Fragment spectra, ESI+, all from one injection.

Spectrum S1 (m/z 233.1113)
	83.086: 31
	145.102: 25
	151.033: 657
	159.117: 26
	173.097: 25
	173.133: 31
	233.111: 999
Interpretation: Formula: undetermined. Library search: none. Eluted at 7.1 min.

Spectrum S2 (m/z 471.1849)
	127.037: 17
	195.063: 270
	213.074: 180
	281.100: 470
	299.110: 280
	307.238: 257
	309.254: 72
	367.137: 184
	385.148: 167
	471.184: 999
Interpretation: Formula: undetermined. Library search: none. Eluted at 7.2 min.

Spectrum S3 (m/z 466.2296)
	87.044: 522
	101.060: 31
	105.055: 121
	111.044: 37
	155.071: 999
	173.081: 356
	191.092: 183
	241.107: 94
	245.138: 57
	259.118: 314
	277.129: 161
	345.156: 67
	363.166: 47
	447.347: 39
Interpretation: Fragments with one fitting formula: 173.081 C8H13O4+, 155.071 C8H11O3+, 105.055 C4H9O3+, 87.044 C4H7O2+. Formula: undetermined. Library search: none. Eluted at 7.2 min.

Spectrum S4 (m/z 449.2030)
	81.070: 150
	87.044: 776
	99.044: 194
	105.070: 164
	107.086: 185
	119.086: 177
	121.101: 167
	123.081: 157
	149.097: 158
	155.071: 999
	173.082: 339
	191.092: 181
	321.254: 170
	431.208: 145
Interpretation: Fragments with one fitting formula: 155.071 C8H11O3+, 149.097 C10H13O+, 123.081 C8H11O+, 121.101 C9H13+, 119.086 C9H11+, 107.086 C8H11+, 105.070 C8H9+, 99.044 C5H7O2+, 87.044 C4H7O2+, 81.070 C6H9+. Formula: undetermined. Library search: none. Eluted at 7.2 min.

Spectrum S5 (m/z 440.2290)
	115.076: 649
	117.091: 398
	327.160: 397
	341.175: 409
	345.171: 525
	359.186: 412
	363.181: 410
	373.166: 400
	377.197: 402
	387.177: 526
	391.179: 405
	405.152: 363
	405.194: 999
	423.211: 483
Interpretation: Fragments with one fitting formula: 117.091 C6H13O2+, 115.076 C6H11O2+. Formula: undetermined. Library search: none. Eluted at 7.2 min.

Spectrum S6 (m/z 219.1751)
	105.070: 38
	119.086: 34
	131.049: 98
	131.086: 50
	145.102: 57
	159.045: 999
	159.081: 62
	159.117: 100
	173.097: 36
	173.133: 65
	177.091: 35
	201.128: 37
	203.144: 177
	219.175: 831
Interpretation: Fragments with one fitting formula: 173.133 C13H17+, 159.117 C12H15+, 145.102 C11H13+, 131.086 C10H11+. Formula: undetermined. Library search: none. Eluted at 7.3 min.

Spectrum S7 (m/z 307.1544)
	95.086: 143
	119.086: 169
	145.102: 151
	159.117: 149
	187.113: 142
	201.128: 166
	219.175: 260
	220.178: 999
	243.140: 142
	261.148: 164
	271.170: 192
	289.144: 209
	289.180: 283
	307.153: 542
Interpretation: Fragments with one fitting formula: 159.117 C12H15+, 145.102 C11H13+, 119.086 C9H11+, 95.086 C7H11+. Formula: undetermined. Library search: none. Eluted at 7.3 min.

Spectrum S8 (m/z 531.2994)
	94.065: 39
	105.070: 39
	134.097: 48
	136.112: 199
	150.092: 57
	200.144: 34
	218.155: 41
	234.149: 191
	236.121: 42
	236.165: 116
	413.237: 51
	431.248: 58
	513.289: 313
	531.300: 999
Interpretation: Fragments with one fitting formula: 150.092 C9H12NO+, 136.112 C9H14N+, 134.097 C9H12N+, 105.070 C8H9+, 94.065 C6H8N+. Formula: undetermined. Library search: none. Eluted at 7.3 min.

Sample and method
Source given for the study: environmental samples
MS platform: Q Exactive
Sample: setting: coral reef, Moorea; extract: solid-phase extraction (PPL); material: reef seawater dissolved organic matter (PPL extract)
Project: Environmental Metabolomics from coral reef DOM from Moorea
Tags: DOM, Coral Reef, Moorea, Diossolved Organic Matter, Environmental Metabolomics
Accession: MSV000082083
